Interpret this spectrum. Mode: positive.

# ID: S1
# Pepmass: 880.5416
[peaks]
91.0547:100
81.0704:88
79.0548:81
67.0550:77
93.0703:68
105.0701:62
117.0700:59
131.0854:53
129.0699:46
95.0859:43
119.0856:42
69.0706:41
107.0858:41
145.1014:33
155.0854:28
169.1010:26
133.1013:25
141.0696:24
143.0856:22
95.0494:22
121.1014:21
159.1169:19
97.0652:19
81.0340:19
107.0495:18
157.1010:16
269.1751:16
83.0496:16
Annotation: Best ion formula, uncertain: C47H78NO14+. (p = 0.59). Energy setting: 27.5.
Peak formulas, by exact mass: 67.0550 = C5H7+; 69.0706 = C5H9+; 79.0548 = C6H7+; 81.0340 = C5H5O+; 81.0704 = C6H9+; 83.0496 = C5H7O+; 91.0547 = C7H7+; 93.0703 = C7H9+; 95.0494 = C6H7O+; 95.0859 = C7H11+; 97.0652 = C6H9O+; 105.0701 = C8H9+; 107.0495 = C7H7O+; 107.0858 = C8H11+; 117.0700 = C9H9+; 119.0856 = C9H11+; 121.1014 = C9H13+; 129.0699 = C10H9+; 131.0854 = C10H11+; 133.1013 = C10H13+; 141.0696 = C11H9+; 143.0856 = C11H11+; 145.1014 = C11H13+; 155.0854 = C12H11+; 157.1010 = C12H13+; 159.1169 = C12H15+; 169.1010 = C13H13+; 269.1751 = C15H25O4+

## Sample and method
Study organism: Alsophila spinulosa
MS platform: Q Exactive
Dataset: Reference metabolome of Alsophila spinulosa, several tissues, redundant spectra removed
